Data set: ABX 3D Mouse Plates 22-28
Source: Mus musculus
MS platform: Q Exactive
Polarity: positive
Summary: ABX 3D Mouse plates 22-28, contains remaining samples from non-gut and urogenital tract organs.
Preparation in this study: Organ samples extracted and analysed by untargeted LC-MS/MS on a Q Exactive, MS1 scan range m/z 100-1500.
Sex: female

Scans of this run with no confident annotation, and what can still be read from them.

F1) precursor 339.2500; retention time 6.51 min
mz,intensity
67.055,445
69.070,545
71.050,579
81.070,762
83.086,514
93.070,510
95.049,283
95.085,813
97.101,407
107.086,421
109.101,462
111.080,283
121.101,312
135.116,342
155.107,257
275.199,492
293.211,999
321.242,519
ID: Small ions: 95.085 C7H11+, 83.086 C6H11+, 81.070 C6H9+, 71.050 C4H7O+, 69.070 C5H9+.

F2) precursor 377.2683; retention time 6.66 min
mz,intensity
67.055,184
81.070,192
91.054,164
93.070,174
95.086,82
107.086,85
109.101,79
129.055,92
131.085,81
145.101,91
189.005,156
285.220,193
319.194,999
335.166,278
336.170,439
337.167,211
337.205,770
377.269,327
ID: Peaks explained: 285.220 C20H29O+, 93.070 C7H9+, 81.070 C6H9+, 67.055 C5H7+. Ion formula probably C23H37O4+. Much of the strong signal is not assigned to this ion.

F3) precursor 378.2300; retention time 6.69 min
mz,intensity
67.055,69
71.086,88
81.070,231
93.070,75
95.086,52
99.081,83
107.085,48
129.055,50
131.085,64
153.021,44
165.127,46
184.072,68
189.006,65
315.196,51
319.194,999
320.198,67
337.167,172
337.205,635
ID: Small ions: 99.081 C6H11O+, 93.070 C7H9+, 81.070 C6H9+, 71.086 C5H11+, 67.055 C5H7+. Formula candidates: C18H36NO5S+ (score 0.21, explains 79%).

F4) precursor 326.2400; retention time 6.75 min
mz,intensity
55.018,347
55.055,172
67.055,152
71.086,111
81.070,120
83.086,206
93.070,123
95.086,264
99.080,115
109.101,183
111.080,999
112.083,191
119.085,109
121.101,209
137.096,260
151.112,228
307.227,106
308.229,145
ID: Losses from the precursor: H2O to 308.229. Small ions: 121.101 C9H13+, 111.080 C7H11O+, 95.086 C7H11+, 83.086 C6H11+, 55.018 C3H3O+.

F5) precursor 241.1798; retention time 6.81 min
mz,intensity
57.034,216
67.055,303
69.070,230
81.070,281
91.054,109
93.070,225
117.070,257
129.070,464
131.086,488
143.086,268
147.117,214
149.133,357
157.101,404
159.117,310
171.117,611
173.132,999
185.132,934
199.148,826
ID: Ion formula probably C14H25O3+.

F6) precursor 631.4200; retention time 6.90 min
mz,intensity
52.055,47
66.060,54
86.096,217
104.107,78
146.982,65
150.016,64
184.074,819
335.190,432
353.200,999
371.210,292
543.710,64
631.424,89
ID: Small ions: 104.107 C5H14NO+, 86.096 C5H12N+.

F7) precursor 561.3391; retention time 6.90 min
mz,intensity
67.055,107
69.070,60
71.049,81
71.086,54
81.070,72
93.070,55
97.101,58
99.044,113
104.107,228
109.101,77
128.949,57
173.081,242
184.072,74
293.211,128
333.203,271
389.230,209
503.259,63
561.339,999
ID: Small ions: 109.101 C8H13+, 104.107 C5H14NO+, 81.070 C6H9+, 71.049 C4H7O+, 67.055 C5H7+. Formula candidates: C27H49N2O10+ (score 0.11, explains 92%).

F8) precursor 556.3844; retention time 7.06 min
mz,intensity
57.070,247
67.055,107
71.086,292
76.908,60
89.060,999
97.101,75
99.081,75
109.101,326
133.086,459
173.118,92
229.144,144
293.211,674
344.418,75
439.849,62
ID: Formula candidates: C30H54NO8+ (score 0.81, explains 88%). Under C30H54NO8+: fragments: 293.211 C18H29O3+, 109.101 C8H13+, 71.086 C5H11+.

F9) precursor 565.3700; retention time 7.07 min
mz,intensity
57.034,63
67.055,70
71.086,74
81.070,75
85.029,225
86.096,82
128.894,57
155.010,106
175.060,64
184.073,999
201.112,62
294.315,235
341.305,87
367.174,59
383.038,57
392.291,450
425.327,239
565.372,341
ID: Small ions: 86.096 C5H12N+, 85.029 C4H5O2+, 81.070 C6H9+, 71.086 C5H11+, 67.055 C5H7+.

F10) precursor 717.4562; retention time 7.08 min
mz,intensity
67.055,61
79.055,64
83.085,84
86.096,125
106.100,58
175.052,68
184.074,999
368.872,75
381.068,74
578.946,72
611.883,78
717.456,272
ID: Small ions: 86.096 C5H12N+, 83.085 C6H11+, 79.055 C6H7+, 67.055 C5H7+.

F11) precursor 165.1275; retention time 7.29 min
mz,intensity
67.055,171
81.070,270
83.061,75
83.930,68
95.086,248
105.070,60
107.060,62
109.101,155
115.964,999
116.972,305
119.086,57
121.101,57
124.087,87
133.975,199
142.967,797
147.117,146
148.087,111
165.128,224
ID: Losses from the precursor: H2O to 147.117. Ion formula probably C11H17O+. Much of the strong signal is not assigned to this ion.

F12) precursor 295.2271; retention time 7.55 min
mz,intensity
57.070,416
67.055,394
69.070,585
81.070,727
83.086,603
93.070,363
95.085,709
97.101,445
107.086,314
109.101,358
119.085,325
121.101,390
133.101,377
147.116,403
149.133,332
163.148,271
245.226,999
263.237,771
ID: Ion formula C18H31O3+; adduct and structure open.

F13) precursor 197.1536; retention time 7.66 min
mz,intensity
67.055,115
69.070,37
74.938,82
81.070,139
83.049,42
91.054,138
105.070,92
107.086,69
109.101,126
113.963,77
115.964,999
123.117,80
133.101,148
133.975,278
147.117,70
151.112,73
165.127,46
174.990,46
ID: Ion formula C12H21O2+; adduct and structure open. Much of the strong signal is not assigned to this ion.

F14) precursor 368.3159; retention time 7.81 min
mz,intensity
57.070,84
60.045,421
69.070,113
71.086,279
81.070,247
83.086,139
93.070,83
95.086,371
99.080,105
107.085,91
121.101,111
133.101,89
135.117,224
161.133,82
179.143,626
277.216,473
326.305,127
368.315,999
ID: Losses from the precursor: C2H2O to 326.305. Ion formula probably C22H42NO3+.

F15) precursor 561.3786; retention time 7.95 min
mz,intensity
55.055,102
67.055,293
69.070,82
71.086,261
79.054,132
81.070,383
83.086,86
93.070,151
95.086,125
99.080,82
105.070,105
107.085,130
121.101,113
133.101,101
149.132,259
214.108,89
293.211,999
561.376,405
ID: Peaks explained: 293.211 C18H29O3+, 149.132 C11H17+, 93.070 C7H9+, 81.070 C6H9+, 71.086 C5H11+, 67.055 C5H7+. Ion formula probably C33H53O7+.

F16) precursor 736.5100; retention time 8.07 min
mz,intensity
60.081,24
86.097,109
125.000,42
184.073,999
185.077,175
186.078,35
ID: Main product ions: 184.073 C5H15NO4P+, 125.000 C2H6O4P+, 86.097 C5H12N+. Tentatively the lipid PC 30:1;O2 (C38H74NO10P, [M+H]+).

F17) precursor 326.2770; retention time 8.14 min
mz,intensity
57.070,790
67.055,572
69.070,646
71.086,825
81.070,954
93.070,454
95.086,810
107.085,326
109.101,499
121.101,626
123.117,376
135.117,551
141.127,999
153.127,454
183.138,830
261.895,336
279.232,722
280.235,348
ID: Ion formula probably C20H37O3+. The selected precursor is its M+1 isotope peak.

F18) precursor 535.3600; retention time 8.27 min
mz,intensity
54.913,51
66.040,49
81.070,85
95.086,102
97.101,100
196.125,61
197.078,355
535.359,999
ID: Small ions: 97.101 C7H13+, 95.086 C7H11+, 81.070 C6H9+. Formula candidates: C29H52NaO7+ (score 0.40, explains 80%).

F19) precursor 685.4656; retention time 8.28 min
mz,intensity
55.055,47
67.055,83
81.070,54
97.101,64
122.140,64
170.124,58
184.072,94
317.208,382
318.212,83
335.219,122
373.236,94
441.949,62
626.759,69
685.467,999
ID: Small ions: 97.101 C7H13+, 81.070 C6H9+, 67.055 C5H7+. Formula candidates: C39H66NaO8+ (score 0.20, explains 61%).

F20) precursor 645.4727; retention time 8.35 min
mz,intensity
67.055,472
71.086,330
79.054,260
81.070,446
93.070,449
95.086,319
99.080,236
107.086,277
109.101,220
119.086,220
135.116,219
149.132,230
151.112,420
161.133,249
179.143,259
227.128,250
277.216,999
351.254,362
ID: Ion C39H65O7+, likely [M+H]+ of C39H64O7; structure open.

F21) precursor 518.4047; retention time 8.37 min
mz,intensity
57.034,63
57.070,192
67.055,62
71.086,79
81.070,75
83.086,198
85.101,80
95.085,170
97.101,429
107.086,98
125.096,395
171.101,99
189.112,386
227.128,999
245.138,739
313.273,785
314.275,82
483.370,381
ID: Ion formula probably C28H56NO7+.

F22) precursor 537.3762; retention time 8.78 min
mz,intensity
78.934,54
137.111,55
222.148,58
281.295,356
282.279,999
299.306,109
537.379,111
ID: Unassigned.
